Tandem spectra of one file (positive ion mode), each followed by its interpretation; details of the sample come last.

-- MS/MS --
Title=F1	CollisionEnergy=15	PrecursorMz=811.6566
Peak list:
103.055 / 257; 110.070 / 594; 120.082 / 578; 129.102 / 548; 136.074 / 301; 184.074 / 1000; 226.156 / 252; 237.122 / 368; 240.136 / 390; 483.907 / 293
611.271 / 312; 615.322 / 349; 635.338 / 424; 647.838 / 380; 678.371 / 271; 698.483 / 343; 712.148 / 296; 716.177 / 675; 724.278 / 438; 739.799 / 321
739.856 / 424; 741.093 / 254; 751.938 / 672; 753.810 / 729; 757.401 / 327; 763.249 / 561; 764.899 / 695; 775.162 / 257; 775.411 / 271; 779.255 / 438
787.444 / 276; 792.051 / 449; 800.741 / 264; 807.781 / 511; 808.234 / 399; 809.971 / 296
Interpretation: No confident match or formula. The spectrum may be mixed. It comes off at 6.3 min.

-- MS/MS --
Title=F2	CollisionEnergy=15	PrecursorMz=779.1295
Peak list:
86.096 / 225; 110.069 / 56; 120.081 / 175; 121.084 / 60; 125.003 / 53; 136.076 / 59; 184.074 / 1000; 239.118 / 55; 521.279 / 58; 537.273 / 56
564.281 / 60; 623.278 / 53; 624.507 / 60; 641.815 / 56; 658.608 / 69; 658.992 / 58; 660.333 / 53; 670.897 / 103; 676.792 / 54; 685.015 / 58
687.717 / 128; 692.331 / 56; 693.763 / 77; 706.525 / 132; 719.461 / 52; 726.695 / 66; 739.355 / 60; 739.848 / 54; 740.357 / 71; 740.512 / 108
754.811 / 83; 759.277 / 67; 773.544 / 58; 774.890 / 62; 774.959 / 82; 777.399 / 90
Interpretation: Unknown. The spectrum may be mixed. It comes off at 6.3 min.

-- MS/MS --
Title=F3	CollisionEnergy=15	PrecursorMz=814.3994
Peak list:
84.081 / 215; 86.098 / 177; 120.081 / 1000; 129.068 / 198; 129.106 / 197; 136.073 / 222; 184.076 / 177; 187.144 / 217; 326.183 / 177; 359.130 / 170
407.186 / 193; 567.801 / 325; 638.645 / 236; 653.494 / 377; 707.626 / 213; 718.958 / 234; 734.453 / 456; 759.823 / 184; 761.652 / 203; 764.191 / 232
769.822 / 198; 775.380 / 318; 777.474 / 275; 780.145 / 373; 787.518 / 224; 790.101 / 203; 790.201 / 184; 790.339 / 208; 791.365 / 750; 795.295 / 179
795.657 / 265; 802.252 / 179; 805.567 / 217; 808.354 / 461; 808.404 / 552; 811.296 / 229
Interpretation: Unknown. The spectrum may be mixed. It comes off at 6.3 min.

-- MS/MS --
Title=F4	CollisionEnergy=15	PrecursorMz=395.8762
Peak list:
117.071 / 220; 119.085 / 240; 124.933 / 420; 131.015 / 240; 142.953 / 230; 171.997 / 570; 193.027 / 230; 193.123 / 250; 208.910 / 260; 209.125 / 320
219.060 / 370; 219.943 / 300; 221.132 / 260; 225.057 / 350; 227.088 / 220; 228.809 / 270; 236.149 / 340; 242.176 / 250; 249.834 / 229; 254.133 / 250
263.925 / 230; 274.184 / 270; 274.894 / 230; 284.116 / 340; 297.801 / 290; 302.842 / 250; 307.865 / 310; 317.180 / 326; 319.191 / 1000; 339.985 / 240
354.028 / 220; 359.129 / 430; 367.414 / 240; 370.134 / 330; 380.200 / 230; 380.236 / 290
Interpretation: Unknown. It comes off at 6.3 min.

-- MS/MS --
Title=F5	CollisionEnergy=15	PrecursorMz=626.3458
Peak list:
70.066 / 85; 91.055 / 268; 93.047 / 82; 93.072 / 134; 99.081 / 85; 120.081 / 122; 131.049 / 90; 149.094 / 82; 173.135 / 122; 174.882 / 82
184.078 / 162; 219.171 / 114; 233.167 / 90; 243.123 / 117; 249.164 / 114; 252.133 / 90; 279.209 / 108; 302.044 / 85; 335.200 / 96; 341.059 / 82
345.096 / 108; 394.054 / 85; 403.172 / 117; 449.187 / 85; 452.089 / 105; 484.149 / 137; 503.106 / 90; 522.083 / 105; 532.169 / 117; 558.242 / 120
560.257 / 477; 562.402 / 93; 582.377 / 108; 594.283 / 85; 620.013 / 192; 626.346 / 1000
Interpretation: Unknown. The spectrum may be mixed. It comes off at 6.4 min.

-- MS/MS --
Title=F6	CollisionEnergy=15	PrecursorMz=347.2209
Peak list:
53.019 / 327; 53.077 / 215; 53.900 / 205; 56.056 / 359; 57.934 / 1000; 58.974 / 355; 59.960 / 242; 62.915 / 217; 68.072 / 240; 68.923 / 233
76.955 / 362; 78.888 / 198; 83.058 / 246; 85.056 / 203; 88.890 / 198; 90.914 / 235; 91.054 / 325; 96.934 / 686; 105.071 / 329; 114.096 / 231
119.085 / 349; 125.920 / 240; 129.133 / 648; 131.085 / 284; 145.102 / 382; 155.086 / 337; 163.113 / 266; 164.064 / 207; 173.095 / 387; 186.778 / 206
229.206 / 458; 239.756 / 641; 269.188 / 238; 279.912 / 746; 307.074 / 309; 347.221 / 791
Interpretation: Best ion formula, uncertain: C21H31O4+. Much of the strong signal is not assigned to this ion. It comes off at 6.5 min.

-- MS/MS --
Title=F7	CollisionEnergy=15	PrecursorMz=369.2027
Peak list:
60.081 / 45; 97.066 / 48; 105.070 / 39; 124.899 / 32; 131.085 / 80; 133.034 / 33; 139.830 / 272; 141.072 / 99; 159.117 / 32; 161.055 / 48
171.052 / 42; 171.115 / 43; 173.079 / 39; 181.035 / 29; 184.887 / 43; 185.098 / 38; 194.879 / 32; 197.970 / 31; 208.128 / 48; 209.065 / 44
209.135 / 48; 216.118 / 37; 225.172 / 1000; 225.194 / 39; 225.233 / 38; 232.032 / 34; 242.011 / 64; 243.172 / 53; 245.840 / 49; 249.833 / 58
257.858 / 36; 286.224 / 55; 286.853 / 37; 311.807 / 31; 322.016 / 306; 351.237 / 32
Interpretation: Composition C21H30NaO4+; not identified further. Another ion of the same compound would help confirm this. Much of the strong signal is not assigned to this ion. It comes off at 6.5 min.

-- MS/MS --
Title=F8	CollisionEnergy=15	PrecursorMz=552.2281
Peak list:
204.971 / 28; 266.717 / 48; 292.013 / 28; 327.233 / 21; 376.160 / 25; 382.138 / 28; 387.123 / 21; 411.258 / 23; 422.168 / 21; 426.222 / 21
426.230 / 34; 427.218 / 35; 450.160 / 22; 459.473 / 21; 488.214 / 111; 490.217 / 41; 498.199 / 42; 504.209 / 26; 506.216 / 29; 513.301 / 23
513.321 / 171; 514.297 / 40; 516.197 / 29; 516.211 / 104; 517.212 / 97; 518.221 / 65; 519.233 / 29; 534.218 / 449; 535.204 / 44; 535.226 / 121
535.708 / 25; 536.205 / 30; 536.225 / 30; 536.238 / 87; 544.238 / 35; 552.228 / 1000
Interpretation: Mass differences fit 2 H2O to 516.211, CH2O2 + H2O to 488.214. It comes off at 6.8 min.

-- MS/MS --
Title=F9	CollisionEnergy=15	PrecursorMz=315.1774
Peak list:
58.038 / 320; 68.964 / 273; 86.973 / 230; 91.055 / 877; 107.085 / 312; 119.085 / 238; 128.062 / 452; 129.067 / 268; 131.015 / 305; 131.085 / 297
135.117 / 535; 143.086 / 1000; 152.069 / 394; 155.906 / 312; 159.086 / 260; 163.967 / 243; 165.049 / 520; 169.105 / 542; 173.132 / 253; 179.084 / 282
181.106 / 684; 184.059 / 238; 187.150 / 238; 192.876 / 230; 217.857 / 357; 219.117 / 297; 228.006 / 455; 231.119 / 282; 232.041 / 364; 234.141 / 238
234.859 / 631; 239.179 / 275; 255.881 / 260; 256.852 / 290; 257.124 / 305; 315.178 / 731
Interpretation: Mass differences fit C6H12O6 to 135.117. It comes off at 6.9 min.

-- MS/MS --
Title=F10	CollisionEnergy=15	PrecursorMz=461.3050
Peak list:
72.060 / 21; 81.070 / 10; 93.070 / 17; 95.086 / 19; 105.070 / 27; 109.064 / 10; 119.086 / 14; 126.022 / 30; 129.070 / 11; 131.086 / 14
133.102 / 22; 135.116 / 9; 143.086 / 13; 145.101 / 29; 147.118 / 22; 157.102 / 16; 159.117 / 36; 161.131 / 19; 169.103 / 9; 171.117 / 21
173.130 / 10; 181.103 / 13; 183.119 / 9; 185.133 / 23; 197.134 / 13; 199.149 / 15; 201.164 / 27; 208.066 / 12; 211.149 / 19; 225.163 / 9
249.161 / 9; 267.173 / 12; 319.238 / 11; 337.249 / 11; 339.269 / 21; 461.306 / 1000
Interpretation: Unknown. It comes off at 7.0 min.

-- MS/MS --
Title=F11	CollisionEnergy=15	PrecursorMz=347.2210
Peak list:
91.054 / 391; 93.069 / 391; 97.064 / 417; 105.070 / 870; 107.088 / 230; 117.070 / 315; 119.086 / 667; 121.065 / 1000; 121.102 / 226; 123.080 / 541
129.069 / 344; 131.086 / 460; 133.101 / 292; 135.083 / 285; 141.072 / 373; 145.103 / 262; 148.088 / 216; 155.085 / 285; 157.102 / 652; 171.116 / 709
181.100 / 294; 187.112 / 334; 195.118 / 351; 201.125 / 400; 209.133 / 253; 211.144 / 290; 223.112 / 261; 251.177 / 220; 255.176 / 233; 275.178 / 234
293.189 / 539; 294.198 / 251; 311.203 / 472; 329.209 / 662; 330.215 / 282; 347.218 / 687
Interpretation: Mass differences fit 2 H2O to 311.203. It comes off at 7.0 min.

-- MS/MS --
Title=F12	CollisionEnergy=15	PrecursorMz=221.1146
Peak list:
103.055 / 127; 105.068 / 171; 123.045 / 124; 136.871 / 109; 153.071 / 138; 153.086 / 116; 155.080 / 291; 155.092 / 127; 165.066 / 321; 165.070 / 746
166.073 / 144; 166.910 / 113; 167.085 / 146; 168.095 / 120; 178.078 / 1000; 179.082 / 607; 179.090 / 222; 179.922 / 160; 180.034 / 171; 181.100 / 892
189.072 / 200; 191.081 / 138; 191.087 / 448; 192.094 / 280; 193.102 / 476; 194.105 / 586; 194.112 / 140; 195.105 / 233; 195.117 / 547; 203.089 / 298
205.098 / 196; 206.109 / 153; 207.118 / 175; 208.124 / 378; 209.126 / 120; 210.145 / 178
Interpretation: Mass differences fit HCN to 194.105, 3 H2O to 167.085. It comes off at 7.3 min.

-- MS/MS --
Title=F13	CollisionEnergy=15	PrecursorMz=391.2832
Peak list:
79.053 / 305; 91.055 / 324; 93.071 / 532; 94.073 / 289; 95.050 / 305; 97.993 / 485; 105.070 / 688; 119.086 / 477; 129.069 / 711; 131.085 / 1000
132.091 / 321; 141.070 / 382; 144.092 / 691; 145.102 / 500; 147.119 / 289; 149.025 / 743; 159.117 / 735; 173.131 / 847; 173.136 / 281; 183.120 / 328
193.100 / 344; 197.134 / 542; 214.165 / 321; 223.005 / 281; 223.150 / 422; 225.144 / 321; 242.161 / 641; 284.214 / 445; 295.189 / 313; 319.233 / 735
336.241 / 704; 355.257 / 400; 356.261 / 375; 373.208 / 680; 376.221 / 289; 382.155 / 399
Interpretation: Composition C24H39O4+; not identified further. A better scan would help confirm this. It comes off at 7.4 min.

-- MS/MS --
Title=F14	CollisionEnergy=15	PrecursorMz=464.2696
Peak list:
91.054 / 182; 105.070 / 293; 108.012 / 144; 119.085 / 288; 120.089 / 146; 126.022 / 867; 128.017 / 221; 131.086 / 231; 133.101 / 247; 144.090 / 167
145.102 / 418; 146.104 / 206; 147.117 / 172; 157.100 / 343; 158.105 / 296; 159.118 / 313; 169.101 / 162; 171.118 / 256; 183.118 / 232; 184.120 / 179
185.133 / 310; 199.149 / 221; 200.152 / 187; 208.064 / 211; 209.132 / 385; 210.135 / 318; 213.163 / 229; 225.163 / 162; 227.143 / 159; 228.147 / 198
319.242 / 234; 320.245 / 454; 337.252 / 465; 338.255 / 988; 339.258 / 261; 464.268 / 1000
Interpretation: Not annotated. It comes off at 7.4 min.

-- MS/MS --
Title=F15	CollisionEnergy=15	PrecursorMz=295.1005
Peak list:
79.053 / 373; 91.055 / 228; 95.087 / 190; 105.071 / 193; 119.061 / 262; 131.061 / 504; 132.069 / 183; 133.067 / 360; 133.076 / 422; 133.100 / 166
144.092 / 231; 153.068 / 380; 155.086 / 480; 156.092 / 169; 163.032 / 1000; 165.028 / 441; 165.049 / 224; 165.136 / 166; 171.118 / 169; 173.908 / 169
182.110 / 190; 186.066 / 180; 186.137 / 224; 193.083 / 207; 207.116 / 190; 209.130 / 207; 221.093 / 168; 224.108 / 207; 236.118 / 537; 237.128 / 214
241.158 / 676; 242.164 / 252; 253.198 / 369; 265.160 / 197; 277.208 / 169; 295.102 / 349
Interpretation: Best ion formula, uncertain: C16H15N4S+. It comes off at 7.5 min.

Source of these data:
Mass spectrometer: Waters SYNAPT G2-S
